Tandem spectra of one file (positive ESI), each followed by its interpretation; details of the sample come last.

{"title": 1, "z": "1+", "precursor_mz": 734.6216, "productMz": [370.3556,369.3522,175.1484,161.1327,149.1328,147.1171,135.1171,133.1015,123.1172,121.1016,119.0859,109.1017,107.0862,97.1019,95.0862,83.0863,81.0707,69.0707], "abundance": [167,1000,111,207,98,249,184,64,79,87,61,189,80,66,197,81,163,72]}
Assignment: Fragments with one fitting formula: 149.1328 C11H17+, 147.1171 C11H15+, 135.1171 C10H15+, 133.1015 C10H13+, 123.1172 C9H15+, 121.1016 C9H13+, 119.0859 C9H11+, 109.1017 C8H13+, 107.0862 C8H11+, 97.1019 C7H13+, 95.0862 C7H11+, 83.0863 C6H11+, 81.0707 C6H9+, 69.0707 C5H9+. Retention 16.5 min.

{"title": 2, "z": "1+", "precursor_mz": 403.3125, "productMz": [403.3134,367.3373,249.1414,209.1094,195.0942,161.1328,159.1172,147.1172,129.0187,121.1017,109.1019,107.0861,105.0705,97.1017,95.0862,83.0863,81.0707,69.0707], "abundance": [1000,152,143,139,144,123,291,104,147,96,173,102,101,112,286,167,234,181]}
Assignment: Precursor loses HCl to 367.3373. Fragments with one fitting formula: 159.1172 C12H15+, 147.1172 C11H15+, 121.1017 C9H13+, 109.1019 C8H13+, 107.0861 C8H11+, 105.0705 C8H9+, 97.1017 C7H13+, 95.0862 C7H11+, 83.0863 C6H11+, 81.0707 C6H9+, 69.0707 C5H9+. Ranked ion formulas (unconfirmed): C28H39N2+ (90% of fragment height). Retention 16.5 min.

{"title": 3, "z": "1+", "precursor_mz": 202.1228, "productMz": [202.1230,175.0951,174.0916,173.0838,159.0111,145.0887,102.0918,91.9328], "abundance": [1000,31,365,14,5,8,11,6], "annotation": ["C13H16NO+ precursor","","C11H12NO+ (loss of C2H4)","","","","",""]}
Assignment: [M+H]+ of C13H15NO; best candidate, uncertain: 6-ethoxy-2,4-dimethylquinoline, CCOc1ccc2nc(C)cc(C)c2c1. Retention 16.5 min.
Ranked candidates for C13H15NO [M+H]+: 6-ethoxy-2,4-dimethylquinoline, CCOc1ccc2nc(C)cc(C)c2c1, p=0.66 | other, p=0.34

{"title": 4, "z": "1+", "precursor_mz": 929.7539, "productMz": [929.7592,647.5056,645.4860,625.5197,109.1022,107.0862,105.0706,95.0863,93.0708,91.9290,91.0553,88.1128,83.0865,81.0706,79.0551,74.0972,69.0707,67.0551], "abundance": [1000,34,26,35,26,29,26,92,38,48,40,68,38,70,38,149,48,79], "annotation": ["C59H102NaO6+ precursor","","C41H66NaO4+","","C8H13+","C8H11+","C8H9+","C7H11+","C7H9+","","C7H7+","","C6H11+","C6H9+","C6H7+","","C5H9+","C5H7+"]}
Assignment: Ion formula probably C59H102NaO6+. Class: Glycerolipids. Retention 16.5 min.

{"title": 5, "z": "1+", "precursor_mz": 853.7241, "productMz": [853.7266,597.4894,578.5135,575.5079,573.4854,551.5044,123.1174,109.1018,95.0863,93.0707,91.9344,91.9282,85.1020,83.0862,81.0706,71.0863,69.0708,67.0551], "abundance": [1000,68,40,66,34,45,43,70,110,37,36,45,62,69,140,107,50,87], "annotation": ["C53H98NaO6+ precursor","C37H66NaO4+","","","C35H66NaO4+","","C9H15+","C8H13+","C7H11+","C7H9+","","","C6H13+","C6H11+","C6H9+","C5H11+","C5H9+","C5H7+"]}
Assignment: Ion C53H98NaO6+, likely [M+Na]+ of C53H98O6; structure open. Retention 16.6 min.

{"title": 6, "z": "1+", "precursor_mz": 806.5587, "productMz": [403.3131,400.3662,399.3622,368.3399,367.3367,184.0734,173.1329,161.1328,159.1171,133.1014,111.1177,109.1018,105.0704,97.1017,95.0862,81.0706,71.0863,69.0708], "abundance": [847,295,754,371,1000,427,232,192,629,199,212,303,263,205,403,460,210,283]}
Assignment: Fragments with one fitting formula: 159.1171 C12H15+, 133.1014 C10H13+, 111.1177 C8H15+, 109.1018 C8H13+, 105.0704 C8H9+, 97.1017 C7H13+, 95.0862 C7H11+, 81.0706 C6H9+, 71.0863 C5H11+, 69.0708 C5H9+. Retention 16.7 min.

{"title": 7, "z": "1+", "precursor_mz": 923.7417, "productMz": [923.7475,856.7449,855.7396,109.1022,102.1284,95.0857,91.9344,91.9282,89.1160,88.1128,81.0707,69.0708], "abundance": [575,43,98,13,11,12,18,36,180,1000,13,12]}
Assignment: Ion formula probably C57H104KO6+. Another ion of the same compound would help confirm this. Much of the strong signal is not assigned to this ion. Retention 16.8 min.

{"title": 8, "z": "1+", "precursor_mz": 202.1221, "productMz": [202.1229,175.0951,174.0916,173.0837,145.0889,107.0861,102.0920,91.9288,62.0609], "abundance": [1000,33,363,13,9,6,16,5,6], "annotation": ["C13H16NO+ precursor","","C11H12NO+ (loss of C2H4)","","","","C5H12NO+","",""]}
Assignment: [M+H]+ of C13H15NO; best candidate, uncertain: 6-ethoxy-2,4-dimethylquinoline, CCOc1ccc2nc(C)cc(C)c2c1. Retention 16.8 min.
Ranked candidates for C13H15NO [M+H]+: 6-ethoxy-2,4-dimethylquinoline, CCOc1ccc2nc(C)cc(C)c2c1, p=0.66 | other, p=0.34

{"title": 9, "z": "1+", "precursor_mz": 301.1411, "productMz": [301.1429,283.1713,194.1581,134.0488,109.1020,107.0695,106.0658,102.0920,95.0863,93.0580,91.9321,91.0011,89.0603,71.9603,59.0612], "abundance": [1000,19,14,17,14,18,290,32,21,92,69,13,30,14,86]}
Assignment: Ion formula probably C16H22NaO4+. This scan alone may not settle the call. Retention 16.9 min.

{"title": 10, "z": "1+", "precursor_mz": 695.5734, "productMz": [695.5746,574.7346,370.3571,369.3534,328.2330,327.2297,175.1476,161.1328,147.1177,135.1173,133.1014,121.1018,109.1020,95.0861,91.9294,81.0708,69.0707,59.0613], "abundance": [1000,10,11,12,15,186,10,21,38,17,10,12,21,36,73,20,14,179], "annotation": ["C47H76NaO2+ precursor","","","","","C20H32NaO2+","","C12H17+","C11H15+","C10H15+","C10H13+","C9H13+","C8H13+","C7H11+","","C6H9+","C5H9+",""]}
Assignment: A weak lead: CE 20:4, C47H76O2, [M+Na]+. Retention 16.9 min.

{"title": 11, "z": "1+", "precursor_mz": 881.7563, "productMz": [881.7579,625.5206,603.5356,599.5067,577.5216,123.1177,121.1020,109.1019,97.9752,97.1020,95.0863,91.9308,85.1020,83.0863,81.0707,71.0863,69.0708,67.0551], "abundance": [1000,33,36,57,69,35,32,71,46,51,106,64,40,56,92,53,58,91], "annotation": ["C55H102NaO6+ precursor","C39H70NaO4+","","","","C9H15+","C9H13+","C8H13+","","C7H13+","C7H11+","","C6H13+","C6H11+","C6H9+","C5H11+","C5H9+","C5H7+"]}
Assignment: Ion C55H102NaO6+, likely [M+Na]+ of C55H102O6; structure open. Class: Glycerolipids. Retention 16.9 min.

{"title": 12, "z": "1+", "precursor_mz": 907.7673, "productMz": [907.7730,625.5199,605.5511,603.5386,123.1176,121.1017,109.1017,100.8657,97.1018,95.0862,93.0706,91.9331,83.0864,81.0706,79.0549,71.0863,69.0707,67.0550], "abundance": [1000,54,29,69,30,36,69,41,51,104,31,39,53,101,32,38,59,77], "annotation": ["C57H104NaO6+ precursor","","","","C9H15+","C9H13+","C8H13+","","C7H13+","C7H11+","C7H9+","","C6H11+","C6H9+","C6H7+","C5H11+","C5H9+","C5H7+"]}
Assignment: Ion C57H104NaO6+, likely [M+Na]+ of C57H104O6; structure open. Class: Glycerolipids. Retention 17.0 min.

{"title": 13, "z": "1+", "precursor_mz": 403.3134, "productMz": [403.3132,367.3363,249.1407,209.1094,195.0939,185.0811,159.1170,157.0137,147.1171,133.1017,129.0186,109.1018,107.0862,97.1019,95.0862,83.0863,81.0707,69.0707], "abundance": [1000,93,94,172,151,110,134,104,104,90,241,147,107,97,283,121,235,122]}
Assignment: Fragments with one fitting formula: 147.1171 C11H15+, 133.1017 C10H13+, 109.1018 C8H13+, 107.0862 C8H11+, 97.1019 C7H13+, 95.0862 C7H11+, 83.0863 C6H11+, 81.0707 C6H9+, 69.0707 C5H9+. Retention 17.0 min.

{"title": 14, "z": "1+", "precursor_mz": 671.5739, "productMz": [671.5748,399.3613,369.3543,367.3358,304.2363,303.2302,161.1329,159.1170,147.1176,135.1171,123.1172,121.1016,109.1015,105.0706,95.0863,91.9334,91.9272,81.0706], "abundance": [1000,108,20,46,17,113,33,17,23,18,17,12,16,18,60,54,21,50], "annotation": ["C45H76NaO2+ precursor","","C27H45+","","","C18H32NaO2+","C12H17+","C12H15+","C11H15+","C10H15+","C9H15+","C9H13+","C8H13+","C8H9+","C7H11+","","","C6H9+"]}
Assignment: Ion C45H76NaO2+, likely [M+Na]+ of C45H76O2; structure open. Retention 17.1 min.

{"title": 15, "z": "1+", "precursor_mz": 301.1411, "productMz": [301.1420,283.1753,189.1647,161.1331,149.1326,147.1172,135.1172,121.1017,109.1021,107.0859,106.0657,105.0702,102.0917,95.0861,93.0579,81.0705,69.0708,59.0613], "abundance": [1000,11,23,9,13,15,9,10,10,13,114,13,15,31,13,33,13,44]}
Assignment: Ion formula probably C16H22NaO4+. Retention 17.1 min.

{"title": 16, "z": "1+", "precursor_mz": 202.1229, "productMz": [202.1229,175.0951,174.0916,173.0839,145.0892,102.0920], "abundance": [1000,35,383,14,7,9], "annotation": ["C13H16NO+ precursor","","C11H12NO+ (loss of C2H4)","","",""]}
Assignment: [M+H]+ of C13H15NO; best candidate, uncertain: 6-ethoxy-2,4-dimethylquinoline, CCOc1ccc2nc(C)cc(C)c2c1. Retention 17.2 min.
Ranked candidates for C13H15NO [M+H]+: 6-ethoxy-2,4-dimethylquinoline, CCOc1ccc2nc(C)cc(C)c2c1, p=0.67 | other, p=0.33

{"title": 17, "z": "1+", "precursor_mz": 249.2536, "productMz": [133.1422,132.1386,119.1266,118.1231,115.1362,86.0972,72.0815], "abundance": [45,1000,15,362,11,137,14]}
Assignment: Fragments with one fitting formula: 132.1386 C7H18NO+, 118.1231 C6H16NO+. Retention 17.2 min.

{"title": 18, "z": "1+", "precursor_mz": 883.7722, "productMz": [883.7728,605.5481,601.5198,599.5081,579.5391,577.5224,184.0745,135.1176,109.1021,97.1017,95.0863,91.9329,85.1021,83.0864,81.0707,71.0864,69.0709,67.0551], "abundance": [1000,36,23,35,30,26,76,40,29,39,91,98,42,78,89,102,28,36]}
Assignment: Fragments with one fitting formula: 135.1176 C10H15+, 109.1021 C8H13+, 97.1017 C7H13+, 95.0863 C7H11+, 85.1021 C6H13+, 83.0864 C6H11+, 81.0707 C6H9+, 71.0864 C5H11+, 69.0709 C5H9+, 67.0551 C5H7+. Retention 17.2 min.

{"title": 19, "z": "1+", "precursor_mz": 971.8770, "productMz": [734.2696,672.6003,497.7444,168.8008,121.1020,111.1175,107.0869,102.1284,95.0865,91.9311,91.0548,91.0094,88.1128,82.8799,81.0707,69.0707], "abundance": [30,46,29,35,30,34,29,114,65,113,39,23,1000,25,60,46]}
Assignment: Ion formula probably C62H116NO6+. Class: Glycerolipids. What was isolated is the M+1 isotope of that ion. Retention 17.3 min.

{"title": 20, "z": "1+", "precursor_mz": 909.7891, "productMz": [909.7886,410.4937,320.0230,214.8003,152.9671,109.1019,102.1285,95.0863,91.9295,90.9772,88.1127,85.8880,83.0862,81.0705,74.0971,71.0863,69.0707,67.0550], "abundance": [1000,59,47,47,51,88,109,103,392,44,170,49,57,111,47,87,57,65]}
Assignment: Ion formula probably C59H105O6+. This scan alone may not settle the call. Retention 17.3 min.

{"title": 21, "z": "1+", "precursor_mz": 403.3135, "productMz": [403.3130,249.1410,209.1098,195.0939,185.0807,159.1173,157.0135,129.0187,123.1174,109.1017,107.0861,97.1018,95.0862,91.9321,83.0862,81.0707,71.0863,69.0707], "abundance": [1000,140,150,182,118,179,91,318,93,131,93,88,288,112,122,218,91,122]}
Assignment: Fragments with one fitting formula: 159.1173 C12H15+, 123.1174 C9H15+, 109.1017 C8H13+, 107.0861 C8H11+, 97.1018 C7H13+, 95.0862 C7H11+, 83.0862 C6H11+, 81.0707 C6H9+, 71.0863 C5H11+, 69.0707 C5H9+. Retention 17.4 min.

{"title": 22, "z": "1+", "precursor_mz": 1019.9514, "productMz": [880.8998,796.4641,518.6691,370.3532,369.3529,175.1497,161.1332,147.1172,135.1173,123.1174,109.1016,107.0860,102.1283,97.1022,95.0862,91.9296,88.1128,81.0706], "abundance": [78,72,73,99,1000,70,83,104,85,75,132,73,117,76,241,102,84,96], "annotation": ["","","","","C27H45+","C13H19+","C12H17+","C11H15+","C10H15+","C9H15+","C8H13+","C8H11+","","C7H13+","C7H11+","","","C6H9+"]}
Assignment: Likely CC(C)CCCC(C)C1CCC2C3CC=C4CC(CCCCCCCCC=CCCCCCCCC(=O)OC5CCC6(C)C(=CCC7C6CCC6(C)C(C(C)CCCC(C)C)CCC76)C5)CCC4(C)C3CCC12C or a close isomer (C72H122O2, [M+H]+). Retention 17.5 min.
Ranked candidates for C72H122O2 [M+H]+: CC(C)CCCC(C)C1CCC2C3CC=C4CC(CCCCCCCCC=CCCCCCCCC(=O)OC5CCC6(C)C(=CCC7C6CCC6(C)C(C(C)CCCC(C)C)CCC76)C5)CCC4(C)C3CCC12C, p=0.70 | other, p=0.30

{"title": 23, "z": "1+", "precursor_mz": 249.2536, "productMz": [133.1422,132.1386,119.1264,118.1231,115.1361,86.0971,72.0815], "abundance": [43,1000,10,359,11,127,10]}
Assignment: Fragments with one fitting formula: 132.1386 C7H18NO+, 118.1231 C6H16NO+. Retention 17.5 min.

{"title": 24, "z": "1+", "precursor_mz": 441.3945, "productMz": [311.2579,241.1811,165.0344,147.0656,129.0550,113.1329,111.0445,102.1284,101.0603,91.9299,90.9772,88.1128,85.1018,83.0498,71.0863,59.0613,57.0708,55.0553], "abundance": [32,44,28,254,436,37,341,107,326,43,31,256,207,33,464,1000,347,34], "annotation": ["","C14H25O3+","","C6H11O4+","C6H9O3+","","C6H7O2+","","C5H9O2+","","","","C6H13+","","C5H11+","","C4H9+",""]}
Assignment: Ion C27H53O4+, likely [M+H]+ of C27H52O4; structure open. Retention 17.5 min.
Ranked candidates for C27H52O4 [M+H]+: CCCCCCCCCCCCCOC(=O)CCCCC(=O)OCCCCCCCC (in silico), p=0.14 | other, p=0.86

{"title": 25, "z": "1+", "precursor_mz": 202.1229, "productMz": [202.1228,175.0950,174.0915,173.0836,145.0887,102.0918], "abundance": [1000,28,358,13,9,8], "annotation": ["C13H16NO+ precursor","","C11H12NO+ (loss of C2H4)","","",""]}
Assignment: [M+H]+ of C13H15NO; best candidate, uncertain: 6-ethoxy-2,4-dimethylquinoline, CCOc1ccc2nc(C)cc(C)c2c1. Retention 17.5 min.
Ranked candidates for C13H15NO [M+H]+: 6-ethoxy-2,4-dimethylquinoline, CCOc1ccc2nc(C)cc(C)c2c1, p=0.67 | other, p=0.33

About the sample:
Species: Homo sapiens
Instrument: Q-Exactive
Preparation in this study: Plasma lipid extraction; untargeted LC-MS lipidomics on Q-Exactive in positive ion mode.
Method: positive mode LC-MS, Q-Exactive
Clinical group: early-stage lung cancer
Material: plasma
Dataset: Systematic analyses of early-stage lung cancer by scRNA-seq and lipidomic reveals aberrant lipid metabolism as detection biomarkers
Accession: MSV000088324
